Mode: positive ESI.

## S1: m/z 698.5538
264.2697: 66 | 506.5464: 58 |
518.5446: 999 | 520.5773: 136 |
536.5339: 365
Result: Reads as inorganic or metal-containing ion. Estimated probability 0.80. Observed at 51.0 min.

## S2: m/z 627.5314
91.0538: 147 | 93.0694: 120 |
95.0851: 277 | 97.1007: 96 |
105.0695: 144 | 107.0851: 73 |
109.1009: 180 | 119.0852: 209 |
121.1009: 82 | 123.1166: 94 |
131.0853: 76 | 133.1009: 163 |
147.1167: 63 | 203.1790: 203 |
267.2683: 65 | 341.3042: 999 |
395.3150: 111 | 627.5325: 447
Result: Best ion formula, uncertain: C41H71O4+. Observed at 51.2 min.
Assigned peaks: m/z 91.0538 C7H7+; m/z 93.0694 C7H9+; m/z 95.0851 C7H11+; m/z 97.1007 C7H13+; m/z 105.0695 C8H9+; m/z 107.0851 C8H11+; m/z 109.1009 C8H13+; m/z 119.0852 C9H11+; m/z 121.1009 C9H13+; m/z 123.1166 C9H15+; m/z 131.0853 C10H11+; m/z 133.1009 C10H13+; m/z 147.1167 C11H15+; m/z 203.1790 C15H23+; m/z 267.2683 C18H35O+; m/z 341.3042 C21H41O3+; m/z 395.3150 C24H43O4+; m/z 627.5325 C41H71O4+ (precursor)

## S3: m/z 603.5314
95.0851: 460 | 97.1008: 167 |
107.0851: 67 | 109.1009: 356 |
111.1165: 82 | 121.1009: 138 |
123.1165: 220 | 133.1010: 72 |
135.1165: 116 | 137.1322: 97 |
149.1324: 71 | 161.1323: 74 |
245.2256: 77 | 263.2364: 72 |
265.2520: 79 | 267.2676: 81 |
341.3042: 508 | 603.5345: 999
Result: Likely formula C39H72O5 ([M+H-H2O]+, ion C39H71O4+). Likely class: Glycerolipids. Estimated probability 0.90. Observed at 51.3 min.
Assigned peaks: m/z 95.0851 C7H11+; m/z 97.1008 C7H13+; m/z 107.0851 C8H11+; m/z 109.1009 C8H13+; m/z 111.1165 C8H15+; m/z 121.1009 C9H13+; m/z 123.1165 C9H15+; m/z 133.1010 C10H13+; m/z 135.1165 C10H15+; m/z 137.1322 C10H17+; m/z 149.1324 C11H17+; m/z 161.1323 C12H17+; m/z 245.2256 C18H29+; m/z 263.2364 C18H31O+; m/z 265.2520 C18H33O+; m/z 267.2676 C18H35O+; m/z 341.3042 C21H41O3+; m/z 603.5345 C39H71O4+ (precursor)

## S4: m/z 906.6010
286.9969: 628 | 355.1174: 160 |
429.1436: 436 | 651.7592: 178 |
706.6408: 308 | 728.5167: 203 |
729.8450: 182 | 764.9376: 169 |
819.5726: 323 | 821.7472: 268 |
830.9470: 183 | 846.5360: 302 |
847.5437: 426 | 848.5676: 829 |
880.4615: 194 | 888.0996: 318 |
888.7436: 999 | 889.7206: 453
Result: Best ion formula, uncertain: C47H89NO13P+. A better scan would help confirm this. Observed at 51.5 min.

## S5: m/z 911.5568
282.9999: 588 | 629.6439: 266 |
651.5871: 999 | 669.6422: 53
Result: Likely formula C47H85O13P ([M+Na]+, ion C47H85NaO13P+). A better scan would help confirm this. Estimated probability 0.75. Observed at 51.6 min.
Assigned peaks: m/z 651.5871 C39H80NaO5+

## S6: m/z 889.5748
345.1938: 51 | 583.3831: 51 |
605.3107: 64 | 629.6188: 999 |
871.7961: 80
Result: Best ion formula, uncertain: C47H86O13P+. A better scan would help confirm this. Observed at 51.6 min.

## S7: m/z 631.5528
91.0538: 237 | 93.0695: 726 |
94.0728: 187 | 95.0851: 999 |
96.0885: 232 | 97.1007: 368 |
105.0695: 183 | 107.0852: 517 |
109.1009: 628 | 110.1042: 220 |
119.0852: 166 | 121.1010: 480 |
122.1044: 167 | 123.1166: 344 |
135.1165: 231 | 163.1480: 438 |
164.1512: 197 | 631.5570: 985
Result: Small ions: 163.1480 C12H19+, 135.1165 C10H15+, 123.1166 C9H15+, 121.1010 C9H13+, 119.0852 C9H11+, 109.1009 C8H13+, 107.0852 C8H11+, 105.0695 C8H9+, 97.1007 C7H13+, 95.0851 C7H11+, 93.0695 C7H9+, 91.0538 C7H7+. Formula candidates: C43H71N2O+ (score 0.20, explains 76%). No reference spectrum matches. Observed at 51.7 min.

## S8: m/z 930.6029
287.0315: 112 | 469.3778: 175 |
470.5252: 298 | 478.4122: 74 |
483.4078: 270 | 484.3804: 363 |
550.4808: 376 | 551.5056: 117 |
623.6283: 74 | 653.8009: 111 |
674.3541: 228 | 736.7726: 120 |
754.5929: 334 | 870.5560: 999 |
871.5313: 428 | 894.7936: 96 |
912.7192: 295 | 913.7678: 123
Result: Best ion formula, uncertain: C49H89NO13P+. A better scan would help confirm this. Observed at 52.1 min.

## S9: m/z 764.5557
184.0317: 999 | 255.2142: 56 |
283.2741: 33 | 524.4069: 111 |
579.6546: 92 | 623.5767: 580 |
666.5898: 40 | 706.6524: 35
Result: A weak lead: PC O-36:6, C44H78NO7P, [M+H]+. A better scan would help confirm this. Estimated probability 0.67. Observed at 52.1 min.
Assigned peaks: m/z 524.4069 C27H59NO6P+; m/z 623.5767 C43H75O2+

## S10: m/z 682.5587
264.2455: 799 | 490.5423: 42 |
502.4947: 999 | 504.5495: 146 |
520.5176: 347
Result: Best ion formula, uncertain: C40H76NO7+. Observed at 52.3 min.

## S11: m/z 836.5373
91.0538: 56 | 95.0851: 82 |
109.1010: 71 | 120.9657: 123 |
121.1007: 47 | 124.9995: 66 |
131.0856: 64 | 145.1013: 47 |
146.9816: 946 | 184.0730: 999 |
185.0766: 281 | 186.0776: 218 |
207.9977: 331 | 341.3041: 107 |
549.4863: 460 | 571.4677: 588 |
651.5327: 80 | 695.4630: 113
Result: Likely the lipid PS 40:6 (C46H78NO10P, [M+H]+). Observed at 52.4 min.

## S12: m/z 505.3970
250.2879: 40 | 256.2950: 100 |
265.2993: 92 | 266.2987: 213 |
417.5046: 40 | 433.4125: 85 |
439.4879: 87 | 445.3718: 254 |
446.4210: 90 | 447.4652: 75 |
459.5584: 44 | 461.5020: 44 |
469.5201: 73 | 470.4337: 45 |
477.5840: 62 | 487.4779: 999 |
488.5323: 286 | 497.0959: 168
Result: Best ion formula, uncertain: C30H53N2O4+. A better scan would help confirm this. Observed at 52.5 min.

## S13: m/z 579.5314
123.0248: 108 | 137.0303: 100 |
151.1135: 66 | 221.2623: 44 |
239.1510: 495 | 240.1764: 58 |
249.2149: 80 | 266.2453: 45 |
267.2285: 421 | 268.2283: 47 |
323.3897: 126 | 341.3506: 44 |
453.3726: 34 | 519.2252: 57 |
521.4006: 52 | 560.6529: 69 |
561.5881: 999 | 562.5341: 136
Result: The ion is C37H71O4+. A better scan would help confirm this. Observed at 52.6 min.

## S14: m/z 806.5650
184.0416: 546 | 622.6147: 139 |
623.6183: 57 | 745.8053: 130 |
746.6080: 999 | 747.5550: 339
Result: Best ion formula, uncertain: C46H81NO8P+. Some main peaks are unassigned, so the spectrum may be mixed. Observed at 52.6 min.

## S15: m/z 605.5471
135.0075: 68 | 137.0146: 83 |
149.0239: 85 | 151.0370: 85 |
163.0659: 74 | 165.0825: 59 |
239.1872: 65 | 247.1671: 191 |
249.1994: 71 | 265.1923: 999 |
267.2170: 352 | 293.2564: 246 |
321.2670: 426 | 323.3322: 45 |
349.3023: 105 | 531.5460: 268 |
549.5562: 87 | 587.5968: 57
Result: The ion is C39H73O4+. A better scan would help confirm this. Observed at 52.6 min.

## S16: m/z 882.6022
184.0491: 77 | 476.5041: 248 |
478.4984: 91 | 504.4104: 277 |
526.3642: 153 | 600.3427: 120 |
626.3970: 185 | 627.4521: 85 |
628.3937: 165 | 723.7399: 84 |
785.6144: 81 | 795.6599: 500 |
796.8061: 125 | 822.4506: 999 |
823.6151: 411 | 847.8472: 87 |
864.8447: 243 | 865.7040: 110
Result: Best ion formula, uncertain: C45H89NO13P+. Another ion of the same compound would help confirm this. Some main peaks are unassigned, so the spectrum may be mixed. Observed at 52.7 min.

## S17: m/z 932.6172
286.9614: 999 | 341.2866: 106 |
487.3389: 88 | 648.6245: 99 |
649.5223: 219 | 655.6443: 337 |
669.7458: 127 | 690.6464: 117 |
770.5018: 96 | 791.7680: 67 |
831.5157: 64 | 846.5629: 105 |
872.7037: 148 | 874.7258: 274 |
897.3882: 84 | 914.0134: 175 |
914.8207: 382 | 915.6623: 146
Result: Best ion formula, uncertain: C49H91NO13P+. A better scan would help confirm this. Estimated probability 0.72. Observed at 52.8 min.
Assigned peaks: m/z 487.3389 C23H52O8P+; m/z 649.5223 C36H73O9+; m/z 846.5629 C48H81NO9P+ (loss of CH10O4)

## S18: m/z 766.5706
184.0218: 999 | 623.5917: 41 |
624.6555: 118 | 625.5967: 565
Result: Best ion formula, uncertain: C44H81NO7P+. Some main peaks are unassigned, so the spectrum may be mixed. Observed at 52.8 min.

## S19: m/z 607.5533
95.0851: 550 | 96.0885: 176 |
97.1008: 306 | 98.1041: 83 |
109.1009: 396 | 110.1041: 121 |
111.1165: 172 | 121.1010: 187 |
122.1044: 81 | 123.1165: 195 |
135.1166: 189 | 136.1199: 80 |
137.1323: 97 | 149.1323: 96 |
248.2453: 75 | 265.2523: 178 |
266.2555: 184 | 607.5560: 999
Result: Small ions: 149.1323 C11H17+, 137.1323 C10H17+, 135.1166 C10H15+, 123.1165 C9H15+, 121.1010 C9H13+, 111.1165 C8H15+, 109.1009 C8H13+, 97.1008 C7H13+, 95.0851 C7H11+. Formula candidates: C41H71N2O+ (score 0.34, explains 63%). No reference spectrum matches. Observed at 52.9 min.

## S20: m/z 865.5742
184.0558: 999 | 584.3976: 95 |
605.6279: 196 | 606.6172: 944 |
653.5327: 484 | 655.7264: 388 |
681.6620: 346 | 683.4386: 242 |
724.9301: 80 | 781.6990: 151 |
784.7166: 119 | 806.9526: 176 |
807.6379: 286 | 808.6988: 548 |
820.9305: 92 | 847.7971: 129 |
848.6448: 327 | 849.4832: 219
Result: Best ion formula, uncertain: C45H86O13P+. Another ion of the same compound would help confirm this. Some main peaks are unassigned, so the spectrum may be mixed. Observed at 52.9 min.

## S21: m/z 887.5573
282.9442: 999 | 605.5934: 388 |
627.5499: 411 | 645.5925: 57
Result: Best ion formula, uncertain: C45H85NaO13P+. A better scan would help confirm this. Observed at 53.1 min.

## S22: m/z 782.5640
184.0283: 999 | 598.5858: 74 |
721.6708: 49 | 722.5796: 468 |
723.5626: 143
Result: Best ion formula, uncertain: C44H81NO8P+. Likely class: Glycerophospholipids. Estimated probability 0.86. Observed at 53.1 min.
Assigned peaks: m/z 184.0283 C8H9O3P+•

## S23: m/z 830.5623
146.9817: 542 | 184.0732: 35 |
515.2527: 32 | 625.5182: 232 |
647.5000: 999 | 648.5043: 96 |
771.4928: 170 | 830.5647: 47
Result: Likely formula C46H82NO8P ([M+Na]+, ion C46H82NNaO8P+). Likely class: Glycerophospholipids. Estimated probability 0.78. Observed at 53.2 min.
Assigned peaks: m/z 146.9817 C2H5NaO4P+; m/z 771.4928 C43H73NaO8P+ (loss of C3H9N); m/z 830.5647 C46H82NNaO8P+ (precursor)

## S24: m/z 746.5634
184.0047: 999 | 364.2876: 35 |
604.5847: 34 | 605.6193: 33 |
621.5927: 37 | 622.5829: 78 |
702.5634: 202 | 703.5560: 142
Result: Best ion formula, uncertain: C41H81NO8P+. A better scan would help confirm this. Observed at 53.2 min.

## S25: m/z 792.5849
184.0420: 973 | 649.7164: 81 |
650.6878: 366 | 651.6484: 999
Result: Best ion formula, uncertain: C46H83NO7P+. A better scan would help confirm this. Some main peaks are unassigned, so the spectrum may be mixed. Observed at 53.2 min.

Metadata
Organism or sample type: Homo sapiens
Mass spectrometer: LTQ Orbitrap Velos
Preparation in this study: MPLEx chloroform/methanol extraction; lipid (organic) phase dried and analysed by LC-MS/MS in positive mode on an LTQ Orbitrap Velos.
Method: lipidomics, positive mode
Material: Calu-3 2B4 cells
Time: 7 hours
Treatment: MERS-CoV expressing RFP infection
Study: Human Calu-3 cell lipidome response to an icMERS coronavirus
